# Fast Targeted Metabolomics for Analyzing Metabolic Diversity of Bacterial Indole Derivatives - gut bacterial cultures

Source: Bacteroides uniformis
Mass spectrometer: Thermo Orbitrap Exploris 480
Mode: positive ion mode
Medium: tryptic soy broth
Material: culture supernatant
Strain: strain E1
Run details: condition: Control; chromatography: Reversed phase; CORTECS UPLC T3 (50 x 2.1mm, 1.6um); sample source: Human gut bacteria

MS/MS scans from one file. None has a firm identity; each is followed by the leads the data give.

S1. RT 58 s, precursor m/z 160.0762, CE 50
59.037:2.30
68.983:2.62
72.081:5.00
111.092:2.38
114.128:3.74
115.054:3.75 [C9H7+ loss of CH3NO]
117.058:3.80 [C8H7N+•]
117.070:2.14 [C9H9+ loss of HNCO]
118.065:6.89 [C8H8N+ loss of C2H2O]
119.069:4.57
130.065:9.14 [C9H8N+ loss of CH2O]
131.069:3.26
132.081:32.47 [C9H10N+ loss of CO]
133.084:10.08
142.065:3.16 [C10H8N+ loss of H2O]
143.069:2.69
153.863:2.92
160.076:100.00 [precursor]
Tentatively Indole-3-acetaldehyde, O=CCc1c[nH]c2ccccc12 (C10H9NO, [M+H]+). (p = 0.55).
Chance of each structure for C10H9NO [M+H]+: Indole-3-acetaldehyde, O=CCc1c[nH]c2ccccc12, p=0.55; none of these, p=0.45

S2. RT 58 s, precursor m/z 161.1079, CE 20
134.097:72.75 [C9H12N+ loss of HCN]
161.108:100.00 [precursor]
Ion C10H13N2+, likely [M+H]+ of C10H12N2; structure open. (p = 0.86)

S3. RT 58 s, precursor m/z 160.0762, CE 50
48.078:2.08
50.033:2.06
72.081:3.79
112.076:2.16
114.128:4.21
115.054:3.14 [C9H7+ loss of CH3NO]
117.058:3.83 [C8H7N+•]
118.065:6.56 [C8H8N+ loss of C2H2O]
119.068:4.31
130.065:8.61 [C9H8N+ loss of CH2O]
131.069:5.96
132.056:2.51
132.081:28.32 [C9H10N+ loss of CO]
133.085:5.54
138.157:2.07
142.066:5.08 [C10H8N+ loss of H2O]
145.089:2.06
153.885:2.83
160.076:100.00 [precursor]
Tentatively Indole-3-acetaldehyde, O=CCc1c[nH]c2ccccc12 (C10H9NO, [M+H]+). (p = 0.54).
Chance of each structure for C10H9NO [M+H]+: Indole-3-acetaldehyde, O=CCc1c[nH]c2ccccc12, p=0.54; none of these, p=0.46
